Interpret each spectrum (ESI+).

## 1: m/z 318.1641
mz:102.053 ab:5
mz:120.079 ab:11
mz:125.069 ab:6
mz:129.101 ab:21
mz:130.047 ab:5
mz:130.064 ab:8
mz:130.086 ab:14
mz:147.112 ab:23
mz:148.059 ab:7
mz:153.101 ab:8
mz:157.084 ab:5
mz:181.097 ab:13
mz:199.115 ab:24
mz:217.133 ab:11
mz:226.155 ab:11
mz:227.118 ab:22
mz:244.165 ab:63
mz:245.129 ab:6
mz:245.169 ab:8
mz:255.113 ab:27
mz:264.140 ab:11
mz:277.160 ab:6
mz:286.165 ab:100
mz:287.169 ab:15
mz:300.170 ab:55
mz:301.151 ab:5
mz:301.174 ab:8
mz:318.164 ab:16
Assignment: Tentative composition C13H24N3O6+. This spectrum alone may not be enough to confirm it. tR 3.3 min.

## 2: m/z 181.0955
mz:97.074 ab:8 (C5H9N2+ (C4H4O2 lost))
mz:97.967 ab:24
mz:98.057 ab:13 (C5H8NO+ (C4H5NO lost))
mz:103.054 ab:10 (C8H7+ (CH6N2O2 lost))
mz:108.039 ab:4
mz:112.111 ab:4
mz:113.962 ab:7
mz:114.053 ab:3
mz:115.053 ab:18
mz:116.971 ab:4
mz:117.053 ab:7
mz:120.970 ab:4
mz:125.070 ab:100 (C6H9N2O+ (C3H4O lost))
mz:126.071 ab:11
mz:128.936 ab:6
mz:132.045 ab:7 (C8H6NO+ (CH7NO lost))
mz:132.079 ab:4
mz:134.982 ab:4
mz:137.101 ab:4
mz:139.124 ab:4
mz:140.105 ab:4
mz:149.020 ab:4
mz:153.100 ab:7 (C8H13N2O+ (CO lost))
mz:154.061 ab:6
mz:154.105 ab:4
mz:164.105 ab:4
mz:165.967 ab:4
mz:181.097 ab:73 (precursor)
Assignment: Tentative composition C9H13N2O2+. This scan alone may not settle the call. tR 3.3 min.

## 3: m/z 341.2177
mz:98.058 ab:6 (C5H8NO+)
mz:101.106 ab:10 (C5H13N2+)
mz:102.052 ab:6
mz:110.070 ab:36 (C5H8N3+)
mz:112.072 ab:12
mz:112.087 ab:7
mz:120.081 ab:14 (C8H10N+)
mz:128.070 ab:7 (C6H10NO2+)
mz:129.101 ab:100 (C6H13N2O+)
mz:130.063 ab:9 (C9H8N+)
mz:130.084 ab:7 (C6H12NO2+)
mz:130.105 ab:10
mz:136.074 ab:9 (C8H10NO+)
mz:141.099 ab:7 (C7H13N2O+)
mz:147.110 ab:19 (C6H15N2O2+)
mz:159.094 ab:8
mz:166.061 ab:12
mz:169.133 ab:7 (C9H17N2O+)
mz:181.095 ab:7 (C9H13N2O2+)
mz:226.119 ab:17
mz:226.155 ab:20
mz:227.103 ab:12
mz:227.159 ab:7
mz:233.129 ab:9
mz:237.094 ab:7
mz:244.129 ab:19
mz:244.166 ab:48
mz:261.153 ab:8 (C10H21N4O4+ (C6H8 lost))
Assignment: [M+H]+ of C16H28N4O4; a weak lead is prolylprolyllysine, NCCCCC(NC(=O)C1CCCN1C(=O)C1CCCN1)C(=O)O or something close to it. tR 3.5 min.
Ranked candidates for C16H28N4O4 [M+H]+: 0.07 prolylprolyllysine, NCCCCC(NC(=O)C1CCCN1C(=O)C1CCCN1)C(=O)O | 0.06 Pro-Lys-Pro, NCCCCC(NC(=O)C1CCCN1)C(=O)N1CCCC1C(=O)O | 0.87 something else

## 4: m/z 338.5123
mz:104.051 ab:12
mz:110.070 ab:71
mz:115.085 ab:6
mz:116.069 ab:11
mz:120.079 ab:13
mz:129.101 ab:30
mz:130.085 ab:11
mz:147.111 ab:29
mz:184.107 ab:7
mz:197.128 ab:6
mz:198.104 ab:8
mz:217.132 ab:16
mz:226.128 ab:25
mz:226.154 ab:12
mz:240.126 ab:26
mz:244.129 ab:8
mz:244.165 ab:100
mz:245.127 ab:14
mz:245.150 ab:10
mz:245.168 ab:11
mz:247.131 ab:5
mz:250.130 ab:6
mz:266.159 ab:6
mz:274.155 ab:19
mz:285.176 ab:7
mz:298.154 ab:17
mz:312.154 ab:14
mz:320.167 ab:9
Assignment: By mass alone: 116.069 C5H10NO2+, 115.085 C5H11N2O+. tR 3.6 min.

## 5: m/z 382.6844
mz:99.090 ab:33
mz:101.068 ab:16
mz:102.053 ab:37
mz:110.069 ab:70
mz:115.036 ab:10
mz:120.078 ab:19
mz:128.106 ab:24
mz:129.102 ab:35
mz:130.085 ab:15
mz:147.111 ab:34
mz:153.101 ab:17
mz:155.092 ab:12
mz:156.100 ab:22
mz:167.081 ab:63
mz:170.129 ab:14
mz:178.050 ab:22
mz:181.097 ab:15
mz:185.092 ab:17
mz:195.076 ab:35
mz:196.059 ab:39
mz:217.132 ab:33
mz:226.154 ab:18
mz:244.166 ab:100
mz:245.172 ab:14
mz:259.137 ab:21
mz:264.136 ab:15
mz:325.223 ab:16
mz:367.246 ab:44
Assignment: By mass alone: 102.053 C4H8NO2+, 101.068 C4H9N2O+, 99.090 C5H11N2+. tR 3.6 min.

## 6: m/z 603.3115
mz:136.075 ab:7 (C8H10NO+)
mz:147.075 ab:11 (C5H11N2O3+)
mz:159.077 ab:4
mz:169.134 ab:14 (C9H17N2O+)
mz:185.078 ab:6
mz:197.127 ab:21 (C10H17N2O2+)
mz:212.103 ab:3
mz:217.119 ab:4
mz:227.101 ab:4
mz:233.130 ab:6 (C18H17+)
mz:244.129 ab:100
mz:245.130 ab:10
mz:246.136 ab:4
mz:261.123 ab:7
mz:314.171 ab:4
mz:331.159 ab:13
mz:342.181 ab:6
mz:360.197 ab:4
mz:407.193 ab:9
mz:444.245 ab:4
mz:504.243 ab:4
mz:603.313 ab:42 (precursor)
Assignment: [M+H]+ of C29H42N6O8; probably CC(C)C(N)C(=O)N1CCCC1C(=O)NC(Cc1ccc(O)cc1)C(=O)N1CCCC1C(=O)NC(CCC(N)=O)C(=O)O or a near isomer. tR 3.6 min.
Ranked candidates for C29H42N6O8 [M+H]+: 0.75 CC(C)C(N)C(=O)N1CCCC1C(=O)NC(Cc1ccc(O)cc1)C(=O)N1CCCC1C(=O)NC(CCC(N)=O)C(=O)O | 0.25 something else

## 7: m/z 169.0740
mz:114.046 ab:2
mz:115.053 ab:57 (C9H7+ (C2H2N2 lost))
mz:116.054 ab:5
mz:140.048 ab:3 (C10H6N+ (CH3N lost))
mz:141.056 ab:5
mz:142.064 ab:7 (C10H8N+ (HCN lost))
mz:169.076 ab:100 (precursor)
Assignment: Tentatively Norharman, c1ccc2c(c1)[nH]c1cnccc12 (C11H8N2, [M+H]+). tR 3.8 min.
Ranked candidates for C11H8N2 [M+H]+: 0.59 Norharman, c1ccc2c(c1)[nH]c1cnccc12 | 0.05 5-Carboline, c1ccc2c(c1)[nH]c1ccncc12 | 0.36 something else

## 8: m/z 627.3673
mz:169.132 ab:22 (C9H17N2O+)
mz:183.148 ab:20 (C10H19N2O+)
mz:197.129 ab:32
mz:199.107 ab:6 (C9H15N2O3+)
mz:201.122 ab:5 (C9H17N2O3+)
mz:211.144 ab:23
mz:217.118 ab:58
mz:218.120 ab:8
mz:268.166 ab:7
mz:292.202 ab:8
mz:294.181 ab:14
mz:300.156 ab:4 (C18H22NO3+)
mz:310.212 ab:16
mz:312.192 ab:29
mz:313.196 ab:10
mz:314.169 ab:6
mz:318.165 ab:23
mz:319.172 ab:4
mz:367.236 ab:4
mz:383.266 ab:8
mz:393.250 ab:15 (C20H33N4O4+)
mz:411.259 ab:64
mz:412.262 ab:12
mz:413.261 ab:5
mz:528.301 ab:10 (C24H42N5O8+ (C5H9NO lost))
mz:529.306 ab:6
mz:609.364 ab:6
mz:627.371 ab:100 (precursor)
Assignment: [M+H]+ of C29H50N6O9; a weak lead is CCC(C)C(NC(=O)C1CCCN1C(=O)C(N)C(C)C)C(=O)NC(C(=O)N1CCCC1C(=O)NC(C(=O)O)C(C)O)C(C)O or something close to it. Class: Polypeptides. tR 3.8 min.
Ranked candidates for C29H50N6O9 [M+H]+: 0.38 CCC(C)C(NC(=O)C1CCCN1C(=O)C(N)C(C)C)C(=O)NC(C(=O)N1CCCC1C(=O)NC(C(=O)O)C(C)O)C(C)O | 0.04 CC(C)CC(NC(=O)C1CCCN1C(=O)C(N)C(C)C)C(=O)NC(C(=O)N1CCCC1C(=O)NC(C(=O)O)C(C)O)C(C)O (in silico) | 0.58 something else

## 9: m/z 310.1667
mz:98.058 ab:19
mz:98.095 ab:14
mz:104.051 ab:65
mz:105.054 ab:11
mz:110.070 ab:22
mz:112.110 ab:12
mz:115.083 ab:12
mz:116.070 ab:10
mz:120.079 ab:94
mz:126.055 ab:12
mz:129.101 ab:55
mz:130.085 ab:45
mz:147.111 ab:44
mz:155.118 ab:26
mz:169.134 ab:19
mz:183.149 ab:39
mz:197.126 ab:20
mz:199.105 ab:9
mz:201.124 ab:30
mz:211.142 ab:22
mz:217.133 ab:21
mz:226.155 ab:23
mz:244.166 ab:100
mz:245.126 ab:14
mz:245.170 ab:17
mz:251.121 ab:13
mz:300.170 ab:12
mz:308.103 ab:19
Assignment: By mass alone: 116.070 C5H10NO2+, 112.110 C7H14N+, 98.095 C6H12N+. tR 3.9 min.

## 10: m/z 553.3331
mz:147.075 ab:15 (C5H11N2O3+)
mz:183.149 ab:10 (C10H19N2O+)
mz:211.144 ab:21
mz:227.103 ab:4
mz:244.129 ab:100
mz:245.132 ab:11
mz:310.212 ab:5
mz:343.197 ab:4
mz:553.334 ab:33 (precursor)
Assignment: [M+H]+ of C26H44N6O7; a weak lead is CC(C)CC(N)C(=O)N1CCCC1C(=O)NC(C(=O)N1CCCC1C(=O)NC(CCC(N)=O)C(=O)O)C(C)C or something close to it. tR 4.0 min.
Ranked candidates for C26H44N6O7 [M+H]+: 0.54 CC(C)CC(N)C(=O)N1CCCC1C(=O)NC(C(=O)N1CCCC1C(=O)NC(CCC(N)=O)C(=O)O)C(C)C | 0.07 CCC(C)C(N)C(=O)N1CCCC1C(=O)NC(C(=O)N1CCCC1C(=O)NC(CCC(N)=O)C(=O)O)C(C)C (in silico) | 0.39 something else

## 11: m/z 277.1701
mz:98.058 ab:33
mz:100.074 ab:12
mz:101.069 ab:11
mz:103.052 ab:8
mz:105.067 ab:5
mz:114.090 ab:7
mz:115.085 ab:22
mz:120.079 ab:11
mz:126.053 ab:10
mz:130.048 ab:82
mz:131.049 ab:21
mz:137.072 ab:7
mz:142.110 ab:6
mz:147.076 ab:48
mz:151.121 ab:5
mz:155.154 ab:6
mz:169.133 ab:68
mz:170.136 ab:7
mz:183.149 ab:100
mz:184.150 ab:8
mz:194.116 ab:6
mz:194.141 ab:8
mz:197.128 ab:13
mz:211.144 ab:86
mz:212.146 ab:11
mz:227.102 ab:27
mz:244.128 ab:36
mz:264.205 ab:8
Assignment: By mass alone: 155.154 C9H19N2+, 115.085 C5H11N2O+, 101.069 C4H9N2O+. tR 4.0 min.

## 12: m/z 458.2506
mz:99.090 ab:38 (C5H11N2+)
mz:101.069 ab:27 (C4H9N2O+)
mz:104.051 ab:84
mz:110.071 ab:67 (C5H8N3+)
mz:116.068 ab:26
mz:120.080 ab:53 (C8H10N+)
mz:127.085 ab:29 (C6H11N2O+)
mz:129.101 ab:57 (C6H13N2O+)
mz:136.073 ab:36 (C8H10NO+)
mz:147.076 ab:37 (C5H11N2O3+)
mz:167.081 ab:28 (C8H11N2O2+)
mz:183.149 ab:45 (C10H19N2O+)
mz:186.056 ab:62
mz:197.129 ab:40
mz:200.138 ab:30 (C9H18N3O2+)
mz:211.145 ab:58 (C16H19+)
mz:226.153 ab:57 (C11H20N3O2+)
mz:231.077 ab:90 (C17H11O+)
mz:231.122 ab:26 (C12H15N4O+)
mz:244.129 ab:28
mz:244.164 ab:61 (C11H22N3O3+)
mz:245.128 ab:65
mz:253.060 ab:87 (C14H9N2O3+)
mz:355.712 ab:32
mz:385.226 ab:26
mz:427.247 ab:36
mz:430.255 ab:55 (C21H32N7O3+ (CO lost))
mz:445.259 ab:100
Assignment: Tentative composition C22H32N7O4+. This spectrum alone may not be enough to confirm it. tR 4.2 min.
Ranked candidates for C22H31N7O4 [M+H]+: 0.27 NC(N)=NCCCC(N)C(=O)NC(Cc1c[nH]c2ccccc12)C(=O)N1CCCC1C(=O)O | 0.73 something else

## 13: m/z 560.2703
mz:120.080 ab:21 (C8H10N+)
mz:141.101 ab:28 (C7H13N2O+)
mz:169.097 ab:40 (C8H13N2O2+)
mz:170.099 ab:3
mz:217.133 ab:6 (C13H17N2O+)
mz:245.113 ab:100
mz:246.116 ab:11
mz:298.156 ab:3
mz:316.165 ab:12
mz:392.181 ab:13
mz:489.235 ab:4
mz:560.271 ab:32 (precursor)
Assignment: [M+H]+ of C27H37N5O8; probably CC(N)C(=O)N1CCCC1C(=O)NC(Cc1ccccc1)C(=O)N1CCCC1C(=O)NC(CCC(=O)O)C(=O)O or a near isomer. tR 4.2 min.
Ranked candidates for C27H37N5O8 [M+H]+: 0.76 CC(N)C(=O)N1CCCC1C(=O)NC(Cc1ccccc1)C(=O)N1CCCC1C(=O)NC(CCC(=O)O)C(=O)O | 0.24 something else

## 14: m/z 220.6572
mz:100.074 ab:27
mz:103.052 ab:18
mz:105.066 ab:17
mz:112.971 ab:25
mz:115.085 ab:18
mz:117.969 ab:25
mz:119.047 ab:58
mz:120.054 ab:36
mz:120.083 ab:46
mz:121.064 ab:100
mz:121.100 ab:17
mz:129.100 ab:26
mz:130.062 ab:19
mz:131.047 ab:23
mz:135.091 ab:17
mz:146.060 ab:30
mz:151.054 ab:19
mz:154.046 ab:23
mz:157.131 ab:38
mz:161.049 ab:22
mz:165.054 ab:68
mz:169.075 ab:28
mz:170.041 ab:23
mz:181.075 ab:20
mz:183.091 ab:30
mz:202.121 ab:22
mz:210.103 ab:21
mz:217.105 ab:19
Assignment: No annotation. tR 4.3 min.

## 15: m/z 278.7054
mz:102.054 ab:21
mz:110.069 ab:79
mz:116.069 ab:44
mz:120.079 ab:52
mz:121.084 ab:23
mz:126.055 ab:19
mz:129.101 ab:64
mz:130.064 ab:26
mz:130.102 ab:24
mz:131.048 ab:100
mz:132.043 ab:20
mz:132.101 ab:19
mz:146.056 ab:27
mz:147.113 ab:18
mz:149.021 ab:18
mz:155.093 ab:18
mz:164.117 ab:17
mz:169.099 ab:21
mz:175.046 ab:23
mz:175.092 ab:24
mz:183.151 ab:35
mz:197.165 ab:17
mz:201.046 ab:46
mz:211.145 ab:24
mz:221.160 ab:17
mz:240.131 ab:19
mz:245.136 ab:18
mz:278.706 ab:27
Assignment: No confident match or formula. tR 4.3 min.

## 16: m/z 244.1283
mz:95.059 ab:10 (C5H7N2+)
mz:97.073 ab:7 (C5H9N2+)
mz:98.058 ab:14 (C5H8NO+)
mz:103.052 ab:8 (C8H7+)
mz:105.068 ab:20 (C8H9+)
mz:112.085 ab:29 (C5H10N3+)
mz:115.053 ab:34 (C9H7+)
mz:115.086 ab:10 (C5H11N2O+)
mz:117.056 ab:9
mz:118.064 ab:25 (C8H8N+)
mz:120.079 ab:28 (C8H10N+)
mz:130.064 ab:100 (C9H8N+)
mz:130.095 ab:6 (C5H12N3O+)
mz:132.079 ab:28 (C9H10N+)
mz:142.064 ab:19
mz:143.072 ab:6
mz:144.079 ab:9
mz:146.059 ab:19 (C9H8NO+ (CH10N2O3 lost))
mz:154.072 ab:33
mz:157.109 ab:13
mz:159.092 ab:21
mz:170.060 ab:29
mz:172.112 ab:8
mz:174.135 ab:8
mz:183.150 ab:10
mz:188.071 ab:25
mz:225.170 ab:15
mz:242.198 ab:6
Assignment: Tentative composition C10H18N3O4+. Possibly formed in the source. tR 4.5 min.

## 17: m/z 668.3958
mz:98.058 ab:6 (C5H8NO+)
mz:126.053 ab:11 (C6H8NO2+)
mz:147.075 ab:5 (C5H11N2O3+)
mz:183.149 ab:41 (C10H19N2O+)
mz:184.153 ab:3
mz:195.111 ab:6 (C10H15N2O2+)
mz:211.144 ab:54
mz:212.147 ab:6
mz:248.124 ab:22
mz:263.107 ab:4
mz:308.197 ab:22
mz:309.199 ab:4
mz:312.191 ab:11
mz:314.173 ab:4
mz:393.286 ab:5
mz:409.244 ab:11
mz:421.280 ab:10
mz:440.250 ab:10 (C20H34N5O6+)
mz:458.261 ab:26
mz:459.263 ab:6
mz:504.317 ab:4
mz:522.328 ab:10
mz:537.302 ab:5
mz:555.313 ab:95
mz:556.317 ab:26
mz:557.320 ab:5
mz:650.389 ab:3
mz:668.398 ab:100 (precursor)
Assignment: [M+H]+ of C31H53N7O9; a weak lead is CCC(C)C(N)C(=O)N1CCCC1C(=O)N1CCCC1C(=O)NC(CC(C)C)C(=O)NC(C(=O)NC(CCC(N)=O)C(=O)O)C(C)O or something close to it. Class: Polypeptides. tR 4.5 min.
Ranked candidates for C31H53N7O9 [M+H]+: 0.37 CCC(C)C(N)C(=O)N1CCCC1C(=O)N1CCCC1C(=O)NC(CC(C)C)C(=O)NC(C(=O)NC(CCC(N)=O)C(=O)O)C(C)O | 0.03 CCC(C)C(N)C(=O)N1CCCC1C(=O)N1CCCC1C(=O)NC(C(=O)NC(C(=O)NC(CCC(N)=O)C(=O)O)C(C)O)C(C)CC (in silico) | 0.60 something else

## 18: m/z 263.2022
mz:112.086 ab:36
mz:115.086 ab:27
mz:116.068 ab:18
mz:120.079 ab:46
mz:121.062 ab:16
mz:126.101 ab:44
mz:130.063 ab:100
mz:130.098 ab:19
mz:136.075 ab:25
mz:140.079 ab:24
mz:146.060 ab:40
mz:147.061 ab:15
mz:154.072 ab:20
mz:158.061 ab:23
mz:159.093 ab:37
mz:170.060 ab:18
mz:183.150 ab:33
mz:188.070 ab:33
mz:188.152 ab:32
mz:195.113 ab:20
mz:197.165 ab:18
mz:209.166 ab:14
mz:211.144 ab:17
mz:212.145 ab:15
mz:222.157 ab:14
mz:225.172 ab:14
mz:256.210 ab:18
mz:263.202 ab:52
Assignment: By mass alone: 116.068 C5H10NO2+. tR 4.6 min.

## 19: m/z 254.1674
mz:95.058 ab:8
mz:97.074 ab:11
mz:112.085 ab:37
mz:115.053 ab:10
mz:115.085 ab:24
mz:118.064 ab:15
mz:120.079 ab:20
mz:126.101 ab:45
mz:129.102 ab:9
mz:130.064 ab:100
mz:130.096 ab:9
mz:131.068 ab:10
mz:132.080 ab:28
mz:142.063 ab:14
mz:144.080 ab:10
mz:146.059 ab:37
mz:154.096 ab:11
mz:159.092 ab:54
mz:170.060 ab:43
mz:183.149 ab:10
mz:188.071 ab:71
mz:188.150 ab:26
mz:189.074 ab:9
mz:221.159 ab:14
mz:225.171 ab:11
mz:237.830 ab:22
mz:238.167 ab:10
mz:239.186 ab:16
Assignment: Unassigned. tR 4.6 min.

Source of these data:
Sample origin: Photorhabdus
Mass spectrometer: impact
Preparation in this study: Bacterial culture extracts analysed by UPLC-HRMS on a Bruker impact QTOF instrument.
Dataset: Xenorhabdus Photorhabdus GoetheUni
Repository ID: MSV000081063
